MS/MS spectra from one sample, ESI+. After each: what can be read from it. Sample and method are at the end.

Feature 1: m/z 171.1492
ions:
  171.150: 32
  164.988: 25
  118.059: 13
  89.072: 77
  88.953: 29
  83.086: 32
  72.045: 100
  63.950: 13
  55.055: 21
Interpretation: [M+H]+ of C9H18N2O; best candidate, uncertain: 3-Cyclohexyl-1,1-dimethylurea, CN(C)C(=O)NC1CCCCC1. Confidence 0.54. Eluted at 540 s. Energy setting: 30.
Candidates for C9H18N2O [M+H]+, with the chance of each: 3-Cyclohexyl-1,1-dimethylurea, CN(C)C(=O)NC1CCCCC1 (0.54); something else (0.46)
Peak assignments: 55.055 C4H7+; 72.045 C3H6NO+ (C6H13N lost); 83.086 C6H11+ (C3H8N2O lost); 89.072 C3H9N2O+ (C6H10 lost); 171.150 C9H19N2O+ precursor

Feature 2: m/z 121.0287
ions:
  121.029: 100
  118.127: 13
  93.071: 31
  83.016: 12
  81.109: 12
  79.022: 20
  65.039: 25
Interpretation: Ion formula probably C7H5O2+. A better scan would help confirm this. Eluted at 541 s. Energy setting: 30.

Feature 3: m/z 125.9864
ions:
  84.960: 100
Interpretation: Probably not a sample metabolite as such: calcium adduct ion, CaC3H4NO2+. Confidence 0.65. Eluted at 536 s. Energy setting: 30.

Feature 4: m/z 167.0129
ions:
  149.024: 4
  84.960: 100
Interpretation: Reads as inorganic or metal-containing ion. Confidence 0.80. Eluted at 539 s. Energy setting: 30.

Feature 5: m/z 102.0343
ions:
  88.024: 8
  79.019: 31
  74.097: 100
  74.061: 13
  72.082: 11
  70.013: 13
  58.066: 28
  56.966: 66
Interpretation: Not annotated. The spectrum may be mixed. Eluted at 536 s. Energy setting: 30.

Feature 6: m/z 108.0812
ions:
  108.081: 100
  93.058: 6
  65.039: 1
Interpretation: Ion formula probably C7H10N+. Confidence 0.73. Eluted at 538 s. Energy setting: 30.
Candidates for C7H9N [M+H]+, with the chance of each: N-Methylaniline, CNc1ccccc1 (0.07); o-Toluidine, Cc1ccccc1N (0.07); 4-Methylaniline, Cc1ccc(N)cc1 (0.07); 2,4-Lutidine, Cc1ccnc(C)c1 (0.06); something else (0.73)
Peak assignments: 65.039 C5H5+ (C2H5N lost); 93.058 C6H7N+•; 108.081 C7H10N+ precursor

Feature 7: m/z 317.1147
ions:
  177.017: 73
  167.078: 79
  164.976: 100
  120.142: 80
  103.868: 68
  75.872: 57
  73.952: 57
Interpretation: Ion formula C16H22KO4+; adduct and structure open. Another ion of the same compound would help confirm this. Some main peaks are unassigned, so the spectrum may be mixed. Eluted at 537 s. Energy setting: 30.

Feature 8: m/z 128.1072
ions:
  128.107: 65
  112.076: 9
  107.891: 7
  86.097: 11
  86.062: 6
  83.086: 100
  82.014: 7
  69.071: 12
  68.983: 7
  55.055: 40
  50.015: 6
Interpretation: [M+H]+ of C7H13NO; best candidate, uncertain: N-Cyclohexylformamide, O=CNC1CCCCC1. Confidence 0.54. Eluted at 539 s. Energy setting: 30.
Candidates for C7H13NO [M+H]+, with the chance of each: N-Cyclohexylformamide, O=CNC1CCCCC1 (0.54); Cyclohexanecarboxamide, NC(=O)C1CCCCC1 (0.04); something else (0.42)
Peak assignments: 55.055 C4H7+ (C3H7NO lost); 69.071 C5H9+ (C2H5NO lost); 83.086 C6H11+ (CH3NO lost); 86.097 C5H12N+ (C2H2O lost); 112.076 C6H10NO+ (CH4 lost); 128.107 C7H14NO+ precursor

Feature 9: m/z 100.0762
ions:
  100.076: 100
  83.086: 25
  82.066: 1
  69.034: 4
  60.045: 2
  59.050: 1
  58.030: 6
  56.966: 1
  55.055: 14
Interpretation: Ion formula probably C5H10NO+. The spectrum may be mixed. Eluted at 540 s. Energy setting: 30.

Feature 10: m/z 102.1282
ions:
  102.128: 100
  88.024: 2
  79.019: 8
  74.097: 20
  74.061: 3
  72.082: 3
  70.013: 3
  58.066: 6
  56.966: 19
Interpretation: Ion formula probably C6H16N+. A better scan would help confirm this. The spectrum may be mixed. Eluted at 539 s. Energy setting: 30.

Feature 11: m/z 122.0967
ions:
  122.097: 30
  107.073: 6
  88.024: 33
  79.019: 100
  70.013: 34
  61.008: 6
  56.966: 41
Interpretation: Ion formula C8H12N+; adduct and structure open. A better scan would help confirm this. Some main peaks are unassigned, so the spectrum may be mixed. Eluted at 539 s. Energy setting: 30.

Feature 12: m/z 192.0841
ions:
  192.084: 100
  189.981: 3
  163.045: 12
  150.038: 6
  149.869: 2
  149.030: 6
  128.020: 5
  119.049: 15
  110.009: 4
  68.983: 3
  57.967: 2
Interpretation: Ion formula probably C11H14NS+. This spectrum alone may not be enough to confirm it. Eluted at 538 s. Energy setting: 30.

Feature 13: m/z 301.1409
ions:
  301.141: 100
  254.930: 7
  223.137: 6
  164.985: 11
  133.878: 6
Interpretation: Ion formula probably C16H22NaO4+. Eluted at 541 s. Energy setting: 30.

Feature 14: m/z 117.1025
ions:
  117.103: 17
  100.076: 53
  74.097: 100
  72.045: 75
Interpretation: Likely 1,1-diethylurea, CCN(CC)C(N)=O (C5H12N2O, [M+H]+). Likely class: Organic carbonic acids and derivatives. Confidence 0.75. Eluted at 538 s. Energy setting: 30.
Candidates for C5H12N2O [M+H]+, with the chance of each: 1,1-diethylurea, CCN(CC)C(N)=O (0.75); something else (0.25)
Peak assignments: 72.045 C3H6NO+ (C2H7N lost); 74.097 C4H12N+ (HNCO lost); 100.076 C5H10NO+ (NH3 lost); 117.103 C5H13N2O+ precursor

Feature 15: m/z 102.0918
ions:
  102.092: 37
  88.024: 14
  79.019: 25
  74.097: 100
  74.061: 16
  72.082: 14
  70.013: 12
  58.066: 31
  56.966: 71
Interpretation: Ion formula probably C5H12NO+. Confidence 0.83. The spectrum may be mixed. Eluted at 537 s. Energy setting: 30.
Peak assignments: 58.066 C3H8N+ (C2H4O lost); 72.082 C4H10N+ (CH2O lost); 74.061 C3H8NO+ (C2H4 lost); 74.097 C4H12N+ (CO lost); 102.092 C5H12NO+ precursor

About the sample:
Sample origin: Homo sapiens
MS platform: Thermo Q Exactive Orbitrap
Material: cultured cells
Time: 24 h
Strain: 5637 bladder cancer cell line
Method: positive mode, reversed phase
Sample: treatment: Hypoxia plus glucose restriction; chromatography: Reversed phase; Acquity UPLC HSS T3 (150 x 2.1mm,1.8um)
Dataset: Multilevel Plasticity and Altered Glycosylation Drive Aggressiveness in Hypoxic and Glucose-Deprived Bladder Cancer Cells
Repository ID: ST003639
